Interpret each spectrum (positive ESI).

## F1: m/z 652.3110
124.039 (54, C6H6NO2+), 223.146 (16, C17H19+), 235.147 (29, C18H19+), 251.141 (20, C18H19O+), 263.142 (55, C19H19O+), 265.157 (39, C19H21O+), 293.152 (100, C20H21O2+), 311.162 (25, C20H23O3+), 381.205 (24, C24H29O4+), 416.185 (21, C26H26NO4+)
[M+H]+ of C36H45NO10; a weak lead is C=C(C)C1C=CC(OC(=O)c2cccnc2)C23COC(C)(C(=O)C4(OC(C)=O)CC(C)C(OC(=O)CCC)C4C2OC(=O)CCC)C13 or something close to it. Likely class: Carboxylic acids and derivatives. Elutes at 460 s.
Structure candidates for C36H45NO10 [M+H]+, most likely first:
  C=C(C)C1C=CC(OC(=O)c2cccnc2)C23COC(C)(C(=O)C4(OC(C)=O)CC(C)C(OC(=O)CCC)C4C2OC(=O)CCC)C13, p=14%
  not listed, p=86%

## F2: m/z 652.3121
124.039 (32, C6H6NO2+), 235.147 (23, C18H19+), 251.142 (17, C18H19O+), 263.142 (51, C19H19O+), 265.158 (41, C19H21O+), 293.153 (100, C20H21O2+), 311.163 (24, C20H23O3+), 381.205 (23, C24H29O4+), 416.184 (22, C26H26NO4+), 652.310 (14, C36H46NO10+ (precursor))
[M+H]+ of C36H45NO10; a weak lead is C=C(C)C1C=CC(OC(=O)c2cccnc2)C23COC(C)(C(=O)C4(OC(C)=O)CC(C)C(OC(=O)CCC)C4C2OC(=O)CCC)C13 or something close to it. Likely class: Carboxylic acids and derivatives. Elutes at 461 s.
Structure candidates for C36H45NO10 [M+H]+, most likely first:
  C=C(C)C1C=CC(OC(=O)c2cccnc2)C23COC(C)(C(=O)C4(OC(C)=O)CC(C)C(OC(=O)CCC)C4C2OC(=O)CCC)C13, p=14%
  not listed, p=86%

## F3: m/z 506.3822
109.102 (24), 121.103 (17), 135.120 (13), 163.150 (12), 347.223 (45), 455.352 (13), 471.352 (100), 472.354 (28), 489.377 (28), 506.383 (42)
Best ion formula, uncertain: C30H52NO5+. A better scan would help confirm this. Elutes at 467 s.

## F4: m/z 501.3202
165.126 (19, C11H17O+), 191.108 (8), 193.122 (3, C12H17O2+), 337.202 (4), 467.316 (6), 483.310 (32, C30H43O5+ (H2O lost)), 484.313 (7), 484.414 (2), 485.349 (3), 501.321 (100, C30H45O6+ (precursor))
Best ion formula, uncertain: C30H45O6+. Elutes at 469 s.

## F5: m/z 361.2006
205.050 (5, C11H9O4+ (C10H20O lost)), 205.084 (4, C12H13O3+ (C9H16O2 lost)), 207.065 (5, C11H11O4+ (C10H18O lost)), 283.168 (9, C19H23O2+ (C2H6O3 lost)), 301.179 (59, C19H25O3+ (C2H4O2 lost)), 302.181 (9), 311.161 (18, C20H23O3+ (CH6O2 lost)), 329.173 (100, C20H25O4+ (CH4O lost)), 330.175 (14), 361.200 (17, C21H29O5+ (precursor))
C21H29O5+; most likely C21H28O5 as [M+H]+. No structure assigned. Elutes at 471 s.

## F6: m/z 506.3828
109.101 (40, C8H13+), 151.147 (11, C11H19+), 161.133 (19), 179.142 (14, C12H19O+), 437.342 (14), 453.338 (10), 471.345 (100, C30H47O4+ (H2O + NH3 lost)), 472.350 (19), 489.357 (14, C30H49O5+ (NH3 lost)), 506.378 (9, C30H52NO5+ (precursor))
Ion formula C30H52NO5+; adduct and structure open. A better scan would help confirm this. Elutes at 474 s.

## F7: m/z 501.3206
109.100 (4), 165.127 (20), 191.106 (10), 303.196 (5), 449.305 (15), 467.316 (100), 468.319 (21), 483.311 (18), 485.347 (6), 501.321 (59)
Best ion formula, uncertain: C30H45O6+. Elutes at 475 s.

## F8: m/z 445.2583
135.116 (7, C10H15+), 173.132 (5, C13H17+), 189.126 (7, C13H17O+), 251.178 (26, C19H23+ (C7H14O6 lost)), 269.190 (100, C19H25O+ (C7H12O5 lost)), 270.193 (15), 279.173 (12, C20H23O+ (C6H14O5 lost)), 297.184 (26, C20H25O2+ (C6H12O4 lost)), 357.241 (17, C23H33O3+ (C3H4O3 lost)), 385.235 (5, C24H33O4+ (C2H4O2 lost))
C26H37O6+; most likely C26H36O6 as [M+H]+. No structure assigned. Likely class: Prenol lipids. Elutes at 481 s.

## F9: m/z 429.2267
133.101 (30), 195.115 (11, C15H15+), 237.164 (18, C18H21+ (C7H12O6 lost)), 253.160 (17), 265.157 (16, C19H21O+ (C6H12O5 lost)), 267.174 (43, C19H23O+ (C6H10O5 lost)), 277.158 (17, C20H21O+ (C5H12O5 lost)), 295.170 (100), 296.171 (13), 313.178 (14, C20H25O3+ (C5H8O3 lost))
Ion formula C25H33O6+; adduct and structure open. Elutes at 483 s.

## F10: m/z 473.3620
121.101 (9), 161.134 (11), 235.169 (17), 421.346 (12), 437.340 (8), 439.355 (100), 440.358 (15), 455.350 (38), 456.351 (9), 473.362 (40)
Ion formula C30H49O4+; adduct and structure open. Elutes at 487 s.

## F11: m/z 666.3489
175.111 (100, C12H15O+), 245.153 (60, C16H21O2+), 265.157 (13, C19H21O+), 293.152 (30, C20H21O2+), 311.163 (23, C20H23O3+), 381.205 (21, C24H29O4+), 399.215 (11, C24H31O5+), 441.226 (14, C26H33O6+), 469.257 (19, C28H37O6+ (C6H15NO6 lost)), 529.278 (34, C30H41O8+ (C4H11NO4 lost))
Best ion formula, uncertain: C34H52NO12+. Elutes at 491 s.

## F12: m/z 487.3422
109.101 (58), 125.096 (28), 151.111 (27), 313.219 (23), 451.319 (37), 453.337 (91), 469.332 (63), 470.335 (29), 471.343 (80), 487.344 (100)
Neutral losses: H2O to 469.332, 2 H2O to 451.319. Fragments with one fitting formula: 125.096 C8H13O+, 109.101 C8H13+. Elutes at 496 s.

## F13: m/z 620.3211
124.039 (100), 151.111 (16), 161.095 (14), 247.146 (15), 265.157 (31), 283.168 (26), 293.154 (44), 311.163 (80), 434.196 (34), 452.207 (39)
Tentative formulas, best first: C36H46NO8+, score 0.33. Fragments with one fitting formula: 124.039 C6H6NO2+. Elutes at 497 s.

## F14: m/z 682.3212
106.029 (10, C6H4NO+), 124.039 (31, C6H6NO2+), 175.113 (15), 235.148 (10, C18H19+), 247.149 (11), 249.164 (8, C19H21+), 277.159 (21), 295.168 (11, C20H23O2+), 370.181 (9), 682.322 (100, C37H48NO11+ (precursor))
Best ion formula, uncertain: C37H48NO11+. This ion alone may not settle the call. Elutes at 498 s.

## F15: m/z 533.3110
239.141 (21, C17H19O+), 241.122 (13, C16H17O2+), 251.180 (21), 255.138 (10), 269.190 (25, C19H25O+), 279.173 (60, C20H23O+), 297.185 (100, C20H25O2+), 298.191 (9), 315.193 (10, C20H27O3+), 385.235 (16, C24H33O4+ (C6H12O4 lost))
Best ion formula, uncertain: C30H45O8+. Elutes at 500 s.

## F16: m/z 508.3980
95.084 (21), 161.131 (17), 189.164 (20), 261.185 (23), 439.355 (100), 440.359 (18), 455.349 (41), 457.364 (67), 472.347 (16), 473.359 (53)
C30H54NO5+; most likely C30H50O5 as [M+NH4]+. No structure assigned. Elutes at 501 s.

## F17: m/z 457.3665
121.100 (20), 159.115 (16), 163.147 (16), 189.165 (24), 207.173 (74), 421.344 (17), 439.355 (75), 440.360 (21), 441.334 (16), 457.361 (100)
Neutral losses: H2O to 439.355, 2 H2O to 421.344. Fragments with one fitting formula: 163.147 C12H19+, 159.115 C12H15+. Elutes at 502 s.

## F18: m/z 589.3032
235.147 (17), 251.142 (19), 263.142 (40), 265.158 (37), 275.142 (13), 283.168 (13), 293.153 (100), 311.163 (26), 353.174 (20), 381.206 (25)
No annotation. Elutes at 503 s.

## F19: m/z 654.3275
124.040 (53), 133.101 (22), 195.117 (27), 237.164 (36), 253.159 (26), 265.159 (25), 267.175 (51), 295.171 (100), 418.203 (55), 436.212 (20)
Fragments with one fitting formula: 124.040 C6H6NO2+. Elutes at 505 s.

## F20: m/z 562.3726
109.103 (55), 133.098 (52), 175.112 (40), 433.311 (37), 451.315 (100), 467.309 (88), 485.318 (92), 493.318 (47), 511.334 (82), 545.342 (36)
Best ion formula, uncertain: C32H52NO7+. A better scan would help confirm this. Elutes at 507 s.

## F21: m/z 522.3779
109.101 (13, C8H13+), 119.086 (11, C9H11+), 121.100 (13), 133.099 (11), 147.117 (13, C11H15+), 159.116 (12, C12H15+), 161.132 (19), 173.132 (14, C13H17+), 187.148 (14, C14H19+), 522.378 (100, C30H52NO6+ (precursor))
Best ion formula, uncertain: C30H52NO6+. A better scan would help confirm this. Elutes at 512 s.

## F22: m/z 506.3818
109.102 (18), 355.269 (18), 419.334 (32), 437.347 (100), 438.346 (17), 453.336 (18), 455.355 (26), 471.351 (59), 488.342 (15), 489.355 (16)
Ion formula C30H52NO5+; adduct and structure open. A better scan would help confirm this. Elutes at 514 s.

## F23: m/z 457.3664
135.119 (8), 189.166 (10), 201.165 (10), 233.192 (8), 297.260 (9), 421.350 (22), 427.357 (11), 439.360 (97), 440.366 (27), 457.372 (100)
Neutral losses: CH2O to 427.357. Elutes at 516 s.

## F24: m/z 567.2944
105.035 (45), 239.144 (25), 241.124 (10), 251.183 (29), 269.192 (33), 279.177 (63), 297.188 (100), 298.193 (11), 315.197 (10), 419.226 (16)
Ion formula C33H43O8+; adduct and structure open. Elutes at 517 s.

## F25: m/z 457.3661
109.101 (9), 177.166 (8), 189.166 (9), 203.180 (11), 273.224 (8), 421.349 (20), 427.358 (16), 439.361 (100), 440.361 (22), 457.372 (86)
Fragments with one fitting formula: 109.101 C8H13+. Elutes at 517 s.

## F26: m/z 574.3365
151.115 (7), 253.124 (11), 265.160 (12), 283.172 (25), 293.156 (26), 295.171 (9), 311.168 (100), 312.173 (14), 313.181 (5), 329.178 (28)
Tentative formulas, best first: C29H52NO8S+, score 0.16. Elutes at 518 s.

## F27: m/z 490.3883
109.101 (13, C8H13+), 193.160 (10), 397.315 (14), 421.349 (47), 422.354 (9), 437.344 (13), 439.361 (100), 440.365 (23), 455.356 (28), 473.363 (9, C30H49O4+ (NH3 lost))
Ion formula C30H52NO4+; adduct and structure open. A better scan would help confirm this. Elutes at 521 s.

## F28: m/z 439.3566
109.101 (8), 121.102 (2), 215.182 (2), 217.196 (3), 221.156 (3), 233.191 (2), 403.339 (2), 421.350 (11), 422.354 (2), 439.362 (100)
Fragments with one fitting formula: 109.101 C8H13+. Elutes at 522 s.

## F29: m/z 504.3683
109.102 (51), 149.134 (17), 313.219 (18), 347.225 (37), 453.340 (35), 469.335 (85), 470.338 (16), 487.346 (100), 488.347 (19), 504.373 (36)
Best ion formula, uncertain: C30H50NO5+. A better scan would help confirm this. Elutes at 523 s.

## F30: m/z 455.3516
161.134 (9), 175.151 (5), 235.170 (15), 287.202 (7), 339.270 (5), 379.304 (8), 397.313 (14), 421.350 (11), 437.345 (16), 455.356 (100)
No confident match or formula. Elutes at 523 s.

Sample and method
Organism: Euphorbia myrsinites
MS platform: Maxis II q-TOF
Preparation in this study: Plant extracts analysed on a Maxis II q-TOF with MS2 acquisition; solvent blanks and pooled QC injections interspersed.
Title: Various plant parts
